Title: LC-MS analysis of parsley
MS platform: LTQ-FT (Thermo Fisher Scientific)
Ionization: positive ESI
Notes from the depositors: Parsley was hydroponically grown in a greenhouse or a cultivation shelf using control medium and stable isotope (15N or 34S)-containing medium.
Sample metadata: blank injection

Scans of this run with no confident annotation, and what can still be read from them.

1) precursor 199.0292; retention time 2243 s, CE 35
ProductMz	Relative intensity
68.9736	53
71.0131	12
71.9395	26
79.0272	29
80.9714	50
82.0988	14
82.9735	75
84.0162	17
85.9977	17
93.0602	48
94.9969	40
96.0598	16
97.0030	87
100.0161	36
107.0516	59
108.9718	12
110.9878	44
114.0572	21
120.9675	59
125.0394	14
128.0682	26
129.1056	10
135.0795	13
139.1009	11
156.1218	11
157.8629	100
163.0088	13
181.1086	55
No formula scored well. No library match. The spectrum may be mixed.

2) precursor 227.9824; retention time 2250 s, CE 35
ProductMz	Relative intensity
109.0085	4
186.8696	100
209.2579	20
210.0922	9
Likely inorganic or metal-containing ion. This scan alone may not settle the call.

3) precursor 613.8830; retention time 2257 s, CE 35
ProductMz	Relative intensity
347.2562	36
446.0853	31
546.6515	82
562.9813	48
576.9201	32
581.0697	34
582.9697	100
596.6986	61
Likely inorganic or metal-containing ion. The spectrum may be mixed.

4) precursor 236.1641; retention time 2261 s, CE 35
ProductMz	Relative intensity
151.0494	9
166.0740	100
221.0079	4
Best ion formula, uncertain: C14H22NO2+. This scan alone may not settle the call. Some main peaks are unassigned, so the spectrum may be mixed.

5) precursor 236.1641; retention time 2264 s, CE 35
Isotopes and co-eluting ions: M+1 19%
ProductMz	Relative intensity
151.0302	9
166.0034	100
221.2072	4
Best ion formula, uncertain: C14H22NO2+. This scan alone may not settle the call. Some main peaks are unassigned, so the spectrum may be mixed.

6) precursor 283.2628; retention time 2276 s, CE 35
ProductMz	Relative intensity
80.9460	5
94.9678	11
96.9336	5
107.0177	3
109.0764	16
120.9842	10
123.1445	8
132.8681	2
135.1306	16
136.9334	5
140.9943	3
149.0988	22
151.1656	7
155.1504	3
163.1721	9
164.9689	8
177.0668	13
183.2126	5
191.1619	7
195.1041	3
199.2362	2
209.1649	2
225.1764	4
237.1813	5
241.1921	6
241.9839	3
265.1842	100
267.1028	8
Best ion formula, uncertain: C18H35O2+. This scan alone may not settle the call. Some main peaks are unassigned, so the spectrum may be mixed.

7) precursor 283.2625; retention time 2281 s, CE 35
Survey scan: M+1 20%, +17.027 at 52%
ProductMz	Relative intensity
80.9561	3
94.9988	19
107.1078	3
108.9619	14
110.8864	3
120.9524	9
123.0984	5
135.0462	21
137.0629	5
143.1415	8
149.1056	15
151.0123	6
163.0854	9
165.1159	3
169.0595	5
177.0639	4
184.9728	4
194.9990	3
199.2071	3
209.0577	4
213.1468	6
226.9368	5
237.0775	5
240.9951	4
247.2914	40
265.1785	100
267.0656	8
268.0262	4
Best ion formula, uncertain: C18H35O2+. This scan alone may not settle the call. Some main peaks are unassigned, so the spectrum may be mixed.

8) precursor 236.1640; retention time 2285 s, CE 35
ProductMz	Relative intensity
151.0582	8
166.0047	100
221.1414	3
Best ion formula, uncertain: C14H22NO2+. This scan alone may not settle the call. Some main peaks are unassigned, so the spectrum may be mixed.

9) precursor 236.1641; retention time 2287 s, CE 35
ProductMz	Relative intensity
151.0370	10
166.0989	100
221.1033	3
Best ion formula, uncertain: C14H22NO2+.
Peak assignments: 166.0989 = C10H14O2+•

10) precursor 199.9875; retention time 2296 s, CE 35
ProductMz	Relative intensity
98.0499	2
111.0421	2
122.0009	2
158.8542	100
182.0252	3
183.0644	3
Likely inorganic or metal-containing ion. This scan alone may not settle the call.

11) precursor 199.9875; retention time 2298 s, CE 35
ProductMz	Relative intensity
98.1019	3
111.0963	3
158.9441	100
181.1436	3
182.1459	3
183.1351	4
Likely inorganic or metal-containing ion.

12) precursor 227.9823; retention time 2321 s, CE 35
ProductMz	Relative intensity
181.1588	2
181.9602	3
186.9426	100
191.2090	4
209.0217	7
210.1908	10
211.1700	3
Likely inorganic or metal-containing ion. This scan alone may not settle the call.

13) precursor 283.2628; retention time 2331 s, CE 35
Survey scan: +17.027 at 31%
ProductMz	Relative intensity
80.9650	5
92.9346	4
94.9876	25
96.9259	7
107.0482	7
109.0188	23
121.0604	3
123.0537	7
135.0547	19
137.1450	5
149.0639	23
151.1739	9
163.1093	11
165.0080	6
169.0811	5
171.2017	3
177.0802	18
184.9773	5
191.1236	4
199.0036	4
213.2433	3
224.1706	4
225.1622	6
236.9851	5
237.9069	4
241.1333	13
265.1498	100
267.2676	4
Best ion formula, uncertain: C18H35O2+. Some main peaks are unassigned, so the spectrum may be mixed.

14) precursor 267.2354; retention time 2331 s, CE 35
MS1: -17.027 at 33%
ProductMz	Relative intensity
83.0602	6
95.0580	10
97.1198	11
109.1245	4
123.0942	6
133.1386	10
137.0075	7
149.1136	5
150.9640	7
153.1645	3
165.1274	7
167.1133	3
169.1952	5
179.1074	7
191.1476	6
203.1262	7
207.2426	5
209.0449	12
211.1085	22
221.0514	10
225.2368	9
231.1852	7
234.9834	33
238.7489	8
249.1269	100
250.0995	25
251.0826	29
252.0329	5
No formula scored well. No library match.

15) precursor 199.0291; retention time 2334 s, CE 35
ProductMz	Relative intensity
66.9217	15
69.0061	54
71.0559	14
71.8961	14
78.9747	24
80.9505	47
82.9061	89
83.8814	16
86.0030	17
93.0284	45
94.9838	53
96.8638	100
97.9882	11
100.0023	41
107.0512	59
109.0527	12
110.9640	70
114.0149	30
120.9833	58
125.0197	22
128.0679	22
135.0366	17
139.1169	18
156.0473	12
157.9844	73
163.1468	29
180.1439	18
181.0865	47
Neutral losses: C6H6 to 120.9833. No formula scored well. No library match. The spectrum may be mixed.
